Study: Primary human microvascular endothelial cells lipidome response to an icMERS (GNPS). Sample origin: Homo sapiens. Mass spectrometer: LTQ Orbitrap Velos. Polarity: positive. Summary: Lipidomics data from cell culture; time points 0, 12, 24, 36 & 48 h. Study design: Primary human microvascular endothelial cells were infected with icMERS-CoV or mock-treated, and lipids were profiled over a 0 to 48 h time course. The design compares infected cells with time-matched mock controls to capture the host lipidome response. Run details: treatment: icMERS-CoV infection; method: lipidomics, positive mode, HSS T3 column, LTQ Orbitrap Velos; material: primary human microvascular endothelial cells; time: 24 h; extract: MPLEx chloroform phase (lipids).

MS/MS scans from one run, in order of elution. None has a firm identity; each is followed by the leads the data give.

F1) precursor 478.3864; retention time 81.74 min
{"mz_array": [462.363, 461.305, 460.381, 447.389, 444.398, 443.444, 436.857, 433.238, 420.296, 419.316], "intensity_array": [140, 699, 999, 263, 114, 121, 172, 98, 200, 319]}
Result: Best ion formula, uncertain: C29H52NO4+.

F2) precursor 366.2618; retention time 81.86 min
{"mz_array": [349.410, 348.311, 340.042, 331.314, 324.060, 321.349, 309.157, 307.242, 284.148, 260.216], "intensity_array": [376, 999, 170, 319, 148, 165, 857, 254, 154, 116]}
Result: Best ion formula, uncertain: C21H36NO4+. A better scan would help confirm this. Some main peaks are unassigned, so the spectrum may be mixed.

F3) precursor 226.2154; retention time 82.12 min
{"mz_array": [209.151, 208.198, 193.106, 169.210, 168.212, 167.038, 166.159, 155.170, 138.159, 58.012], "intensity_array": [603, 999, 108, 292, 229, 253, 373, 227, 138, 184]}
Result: Best ion formula, uncertain: C14H28NO+. A better scan would help confirm this. Some main peaks are unassigned, so the spectrum may be mixed.

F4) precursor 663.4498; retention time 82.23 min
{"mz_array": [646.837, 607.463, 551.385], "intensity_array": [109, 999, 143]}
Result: [M+H]+ of C42H63O4P, probably Tris(2,4-di-tert-butylphenyl)phosphate, CC(C)(C)c1ccc(OP(=O)(Oc2ccc(C(C)(C)C)cc2C(C)(C)C)Oc2ccc(C(C)(C)C)cc2C(C)(C)C)c(C(C)(C)C)c1. A better scan would help confirm this.
Candidates for C42H63O4P [M+H]+, with the chance of each: Tris(2,4-di-tert-butylphenyl)phosphate, CC(C)(C)c1ccc(OP(=O)(Oc2ccc(C(C)(C)C)cc2C(C)(C)C)Oc2ccc(C(C)(C)C)cc2C(C)(C)C)c(C(C)(C)C)c1 (0.74); tris(3,5-ditert-butylphenyl) phosphate, CC(C)(C)c1cc(OP(=O)(Oc2cc(C(C)(C)C)cc(C(C)(C)C)c2)Oc2cc(C(C)(C)C)cc(C(C)(C)C)c2)cc(C(C)(C)C)c1 (0.04); other (0.22)

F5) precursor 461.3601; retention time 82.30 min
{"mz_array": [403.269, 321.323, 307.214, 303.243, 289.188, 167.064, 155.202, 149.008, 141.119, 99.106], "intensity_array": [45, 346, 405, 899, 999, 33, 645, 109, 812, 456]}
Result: Best ion formula, uncertain: C29H49O4+. This ion alone may not settle the call. Some main peaks are unassigned, so the spectrum may be mixed.

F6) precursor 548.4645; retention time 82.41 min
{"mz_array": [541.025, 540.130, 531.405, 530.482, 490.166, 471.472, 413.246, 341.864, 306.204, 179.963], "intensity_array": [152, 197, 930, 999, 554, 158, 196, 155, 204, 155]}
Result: Best ion formula, uncertain: C34H62NO4+. A better scan would help confirm this. Some main peaks are unassigned, so the spectrum may be mixed.

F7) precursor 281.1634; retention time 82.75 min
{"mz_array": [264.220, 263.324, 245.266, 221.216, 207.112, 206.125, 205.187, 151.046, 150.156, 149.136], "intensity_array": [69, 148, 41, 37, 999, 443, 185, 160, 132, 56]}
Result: Best ion formula, uncertain: C18H21N2O+. A better scan would help confirm this. Some main peaks are unassigned, so the spectrum may be mixed.

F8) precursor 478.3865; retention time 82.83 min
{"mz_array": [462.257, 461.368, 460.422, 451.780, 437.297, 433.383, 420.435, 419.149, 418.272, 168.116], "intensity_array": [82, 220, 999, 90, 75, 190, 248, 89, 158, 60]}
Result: Best ion formula, uncertain: C29H52NO4+. A better scan would help confirm this. Some main peaks are unassigned, so the spectrum may be mixed.

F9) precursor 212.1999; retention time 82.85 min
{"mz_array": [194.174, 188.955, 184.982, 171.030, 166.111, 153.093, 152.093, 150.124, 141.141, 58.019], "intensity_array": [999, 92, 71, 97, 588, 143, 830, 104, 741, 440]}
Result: Best ion formula, uncertain: C13H26NO+. Some main peaks are unassigned, so the spectrum may be mixed.

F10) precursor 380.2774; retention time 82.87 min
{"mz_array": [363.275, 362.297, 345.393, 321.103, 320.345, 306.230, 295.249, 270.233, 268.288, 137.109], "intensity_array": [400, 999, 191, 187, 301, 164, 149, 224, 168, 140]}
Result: Best ion formula, uncertain: C22H38NO4+.

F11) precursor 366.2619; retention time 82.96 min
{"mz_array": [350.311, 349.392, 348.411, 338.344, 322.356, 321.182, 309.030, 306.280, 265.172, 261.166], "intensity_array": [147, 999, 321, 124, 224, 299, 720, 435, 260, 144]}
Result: Best ion formula, uncertain: C21H36NO4+.

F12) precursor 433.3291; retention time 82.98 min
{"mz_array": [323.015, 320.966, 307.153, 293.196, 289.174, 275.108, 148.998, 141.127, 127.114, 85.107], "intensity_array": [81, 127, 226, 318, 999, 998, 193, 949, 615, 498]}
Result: Best ion formula, uncertain: C27H45O4+. Some main peaks are unassigned, so the spectrum may be mixed.

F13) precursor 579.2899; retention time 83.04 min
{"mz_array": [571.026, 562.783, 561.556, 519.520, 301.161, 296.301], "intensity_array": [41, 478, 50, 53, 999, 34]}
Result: Best ion formula, uncertain: C32H44NaO8+.
Candidates for C32H44O8 [M+Na]+, with the chance of each: Cucurbitacin E, CC(=O)OC(C)(C)C=CC(=O)C(C)(O)C1C(O)CC2(C)C3CC=C4C(C=C(O)C(=O)C4(C)C)C3(C)C(=O)CC12C (0.14); other (0.86)
Peak formulas, by exact mass: 301.161 C13H26NaO6+

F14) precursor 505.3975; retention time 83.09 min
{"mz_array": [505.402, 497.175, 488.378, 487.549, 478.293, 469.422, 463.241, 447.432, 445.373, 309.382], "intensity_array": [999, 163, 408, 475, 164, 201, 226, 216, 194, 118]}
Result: Losses from the precursor: HCl to 469.422.

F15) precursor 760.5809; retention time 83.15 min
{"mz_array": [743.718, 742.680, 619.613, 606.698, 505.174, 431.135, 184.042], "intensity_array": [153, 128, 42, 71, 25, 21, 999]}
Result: Best ion formula, uncertain: C42H83NO8P+. Likely class: Glycerophospholipids.

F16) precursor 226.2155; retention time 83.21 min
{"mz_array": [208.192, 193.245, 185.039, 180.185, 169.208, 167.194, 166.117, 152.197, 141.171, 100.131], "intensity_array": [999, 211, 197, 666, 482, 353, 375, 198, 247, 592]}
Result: Best ion formula, uncertain: C14H28NO+. This ion alone may not settle the call. Some main peaks are unassigned, so the spectrum may be mixed.

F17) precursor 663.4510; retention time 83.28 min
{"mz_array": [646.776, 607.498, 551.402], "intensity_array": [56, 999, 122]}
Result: The ion is C42H64O4P+. A better scan would help confirm this. Some main peaks are unassigned, so the spectrum may be mixed.

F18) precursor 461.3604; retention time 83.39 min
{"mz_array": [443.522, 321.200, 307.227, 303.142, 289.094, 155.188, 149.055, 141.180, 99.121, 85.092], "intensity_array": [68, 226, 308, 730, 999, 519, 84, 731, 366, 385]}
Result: Best ion formula, uncertain: C29H49O4+. A better scan would help confirm this. Some main peaks are unassigned, so the spectrum may be mixed.

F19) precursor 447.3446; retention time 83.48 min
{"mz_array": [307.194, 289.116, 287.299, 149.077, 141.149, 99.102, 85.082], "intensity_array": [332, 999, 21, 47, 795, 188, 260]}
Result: Best ion formula, uncertain: C28H47O4+. Some main peaks are unassigned, so the spectrum may be mixed.

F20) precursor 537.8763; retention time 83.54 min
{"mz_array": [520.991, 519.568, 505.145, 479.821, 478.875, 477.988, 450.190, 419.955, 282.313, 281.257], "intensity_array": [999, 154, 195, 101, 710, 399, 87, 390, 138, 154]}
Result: Reads as inorganic or metal-containing ion. A better scan would help confirm this.

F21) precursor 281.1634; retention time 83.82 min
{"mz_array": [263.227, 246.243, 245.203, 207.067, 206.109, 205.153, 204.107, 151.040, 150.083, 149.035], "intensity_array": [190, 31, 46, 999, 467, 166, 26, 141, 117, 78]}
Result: Ion C18H21N2O+, likely [M+H]+ of C18H20N2O; structure open.

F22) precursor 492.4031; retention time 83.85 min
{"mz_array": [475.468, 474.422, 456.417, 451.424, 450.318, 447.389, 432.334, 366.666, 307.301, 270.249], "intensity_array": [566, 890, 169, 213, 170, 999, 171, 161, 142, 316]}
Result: Best ion formula, uncertain: C30H54NO4+. A better scan would help confirm this. Some main peaks are unassigned, so the spectrum may be mixed.

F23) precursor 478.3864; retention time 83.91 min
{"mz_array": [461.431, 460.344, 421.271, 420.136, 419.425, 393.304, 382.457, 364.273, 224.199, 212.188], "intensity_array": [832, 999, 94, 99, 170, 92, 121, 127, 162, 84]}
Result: Best ion formula, uncertain: C29H52NO4+. A better scan would help confirm this.

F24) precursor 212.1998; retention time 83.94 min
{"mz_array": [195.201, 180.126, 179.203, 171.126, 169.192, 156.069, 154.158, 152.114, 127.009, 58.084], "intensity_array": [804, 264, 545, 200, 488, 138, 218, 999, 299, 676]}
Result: Best ion formula, uncertain: C13H26NO+. A better scan would help confirm this.

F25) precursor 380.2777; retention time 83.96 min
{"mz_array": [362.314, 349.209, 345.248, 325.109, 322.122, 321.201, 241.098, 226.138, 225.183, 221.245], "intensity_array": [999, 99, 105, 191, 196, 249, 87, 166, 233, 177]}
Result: Best ion formula, uncertain: C22H38NO4+. A better scan would help confirm this.

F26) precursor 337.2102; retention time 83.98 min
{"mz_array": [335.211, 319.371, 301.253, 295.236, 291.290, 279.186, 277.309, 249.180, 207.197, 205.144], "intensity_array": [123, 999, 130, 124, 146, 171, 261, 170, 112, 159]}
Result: Best ion formula, uncertain: C18H29N2O4+. A better scan would help confirm this. Some main peaks are unassigned, so the spectrum may be mixed.

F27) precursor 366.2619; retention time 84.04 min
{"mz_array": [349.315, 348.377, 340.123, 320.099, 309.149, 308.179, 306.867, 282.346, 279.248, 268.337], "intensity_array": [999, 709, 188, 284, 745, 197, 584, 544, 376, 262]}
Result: Best ion formula, uncertain: C21H36NO4+. Some main peaks are unassigned, so the spectrum may be mixed.

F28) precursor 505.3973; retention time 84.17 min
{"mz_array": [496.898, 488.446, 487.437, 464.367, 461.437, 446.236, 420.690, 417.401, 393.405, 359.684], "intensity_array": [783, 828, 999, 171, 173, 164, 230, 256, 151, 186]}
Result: Best ion formula, uncertain: C30H53N2O4+. A better scan would help confirm this.

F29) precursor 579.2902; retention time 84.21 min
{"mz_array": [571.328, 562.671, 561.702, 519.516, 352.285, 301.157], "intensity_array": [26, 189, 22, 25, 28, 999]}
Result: Best ion formula, uncertain: C32H44NaO8+.
Candidates for C32H44O8 [M+Na]+, with the chance of each: Cucurbitacin E, CC(=O)OC(C)(C)C=CC(=O)C(C)(O)C1C(O)CC2(C)C3CC=C4C(C=C(O)C(=O)C4(C)C)C3(C)C(=O)CC12C (0.21); other (0.79)
Peak formulas, by exact mass: 301.157 C22H21O+

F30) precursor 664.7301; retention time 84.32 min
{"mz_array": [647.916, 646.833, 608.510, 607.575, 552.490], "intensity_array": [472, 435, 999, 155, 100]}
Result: Reads as inorganic or metal-containing ion.

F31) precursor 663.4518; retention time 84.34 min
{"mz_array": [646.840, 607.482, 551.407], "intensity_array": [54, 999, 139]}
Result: The ion is C42H64O4P+. A better scan would help confirm this. Some main peaks are unassigned, so the spectrum may be mixed.

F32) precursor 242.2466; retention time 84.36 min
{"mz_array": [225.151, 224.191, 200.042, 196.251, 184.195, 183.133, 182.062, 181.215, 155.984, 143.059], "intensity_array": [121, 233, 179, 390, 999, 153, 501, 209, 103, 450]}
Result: Best ion formula, uncertain: C15H32NO+. A better scan would help confirm this. Some main peaks are unassigned, so the spectrum may be mixed.

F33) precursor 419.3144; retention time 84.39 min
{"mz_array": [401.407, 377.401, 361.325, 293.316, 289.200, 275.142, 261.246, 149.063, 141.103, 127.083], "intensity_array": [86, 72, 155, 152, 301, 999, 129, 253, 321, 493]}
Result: Best ion formula, uncertain: C26H43O4+. A better scan would help confirm this. Some main peaks are unassigned, so the spectrum may be mixed.

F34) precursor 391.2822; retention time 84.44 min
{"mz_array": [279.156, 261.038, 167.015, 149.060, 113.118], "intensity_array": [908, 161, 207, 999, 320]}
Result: Ion C24H39O4+, likely [M+H]+ of C24H38O4; structure open. Some main peaks are unassigned, so the spectrum may be mixed.
